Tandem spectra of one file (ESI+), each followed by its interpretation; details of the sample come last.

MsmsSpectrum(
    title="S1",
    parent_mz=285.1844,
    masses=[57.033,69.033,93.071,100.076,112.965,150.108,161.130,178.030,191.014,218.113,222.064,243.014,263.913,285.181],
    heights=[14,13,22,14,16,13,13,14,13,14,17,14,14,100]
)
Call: Composition C17H26NaO2+; not identified further. This ion alone may not settle the call. tR 493 s.

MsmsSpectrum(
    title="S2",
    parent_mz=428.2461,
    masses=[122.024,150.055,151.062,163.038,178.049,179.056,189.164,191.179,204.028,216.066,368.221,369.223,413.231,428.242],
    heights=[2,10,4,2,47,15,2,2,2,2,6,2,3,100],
    assignment=["C6H4NO2+","C8H8NO2+","","C9H7O3+","C9H8NO3+","C9H9NO3+•","C14H21+","C14H23+","C10H6NO4+","C12H10NO3+","C23H30NO3+","","","precursor"]
)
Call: Tentatively Stachybomycin E, CC(=O)OC1CCC2(C)C(CCC(C)C23Cc2c(O)cc4c(c2O3)CN=C4O)C1(C)C or a related isomer (C25H33NO5, [M+H]+). (p = 0.63). tR 473 s.

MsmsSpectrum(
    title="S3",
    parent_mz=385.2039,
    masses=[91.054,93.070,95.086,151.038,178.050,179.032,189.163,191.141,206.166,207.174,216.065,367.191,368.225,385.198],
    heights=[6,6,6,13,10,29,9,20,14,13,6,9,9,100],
    assignment=["C7H7+","C7H9+","C7H11+","C8H7O3+","","C9H7O4+","C14H21+","","C14H22O+•","C14H23O+","","C23H27O4+","","precursor"]
)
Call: Likely formula C23H28O5 ([M+H]+, ion C23H29O5+). (p = 0.70). tR 443 s.

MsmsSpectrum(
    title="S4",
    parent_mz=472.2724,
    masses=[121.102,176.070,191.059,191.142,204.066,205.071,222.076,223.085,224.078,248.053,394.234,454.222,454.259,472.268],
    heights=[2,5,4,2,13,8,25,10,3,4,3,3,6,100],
    assignment=["","C10H10NO2+","","C13H19O+","C11H10NO3+","C8H13O6+","C11H12NO4+","C11H13NO4+•","","C12H10NO5+","C22H34O6+•","","C27H36NO5+","precursor"]
)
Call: Likely formula C27H37NO6 ([M+H]+, ion C27H38NO6+). (p = 0.84). tR 450 s.
Ranked candidates for C27H37NO6 [M+H]+: Memnobotrin B, CC(=O)OC1CCC2(C)C3Cc4c(O)cc5c(c4OC3(C)CCC2C1(C)C)CN(CCO)C5=O 0.13; CC(=O)OC1CCC23Oc4c(c(O)cc5c4CN(CCO)C5=O)CC2(C)C(C)CCC3C1(C)C (in silico) 0.08; not listed 0.79

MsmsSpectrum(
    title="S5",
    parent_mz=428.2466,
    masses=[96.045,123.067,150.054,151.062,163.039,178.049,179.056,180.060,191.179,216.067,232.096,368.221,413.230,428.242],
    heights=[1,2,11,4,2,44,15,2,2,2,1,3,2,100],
    assignment=["","","C8H8NO2+","","C9H7O3+","C9H8NO3+","","","","","","C23H30NO3+","","precursor"]
)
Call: Tentatively Stachybomycin E, CC(=O)OC1CCC2(C)C(CCC(C)C23Cc2c(O)cc4c(c2O3)CN=C4O)C1(C)C or a related isomer (C25H33NO5, [M+H]+). (p = 0.64). tR 475 s.

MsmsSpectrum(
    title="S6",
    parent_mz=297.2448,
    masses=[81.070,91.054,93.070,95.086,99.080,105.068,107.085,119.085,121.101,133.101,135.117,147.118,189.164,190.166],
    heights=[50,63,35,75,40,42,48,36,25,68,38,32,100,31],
    assignment=["C6H9+","C7H7+","C7H9+","C7H11+","C6H11O+","","C8H11+","C9H11+","C9H13+","C10H13+","C10H15+","C11H15+","",""]
)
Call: Composition C18H33O3+; not identified further. (p = 1.00). tR 457 s.

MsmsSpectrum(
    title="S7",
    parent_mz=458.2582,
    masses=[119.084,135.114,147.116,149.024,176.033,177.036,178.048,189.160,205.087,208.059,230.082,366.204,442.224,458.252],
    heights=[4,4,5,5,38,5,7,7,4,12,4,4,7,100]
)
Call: Small ions: 147.116 C11H15+. tR 451 s.

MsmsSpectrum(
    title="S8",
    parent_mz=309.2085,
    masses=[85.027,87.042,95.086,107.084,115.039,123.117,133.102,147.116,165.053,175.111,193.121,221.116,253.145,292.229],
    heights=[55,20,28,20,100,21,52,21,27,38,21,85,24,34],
    assignment=["C4H5O2+","","C7H11+","C8H11+","C5H7O3+","C9H15+","","C11H15+","C9H9O3+","C12H15O+","C12H17O2+","C13H17O3+","",""]
)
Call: Likely formula C18H28O4 ([M+H]+, ion C18H29O4+). (p = 0.84). tR 492 s.

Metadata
Sample origin: Stachybotrys
Instrument: Xevo G2 Q-Tof
Study design: Saprobic Stachybotrys fungi isolated from semi-arid regions of Brazil were cultured with different additives, likely to induce spirolactam/spirolactone metabolites. Each treatment has a matching blank (medium) sample.
Study: Stachybotrys at
MassIVE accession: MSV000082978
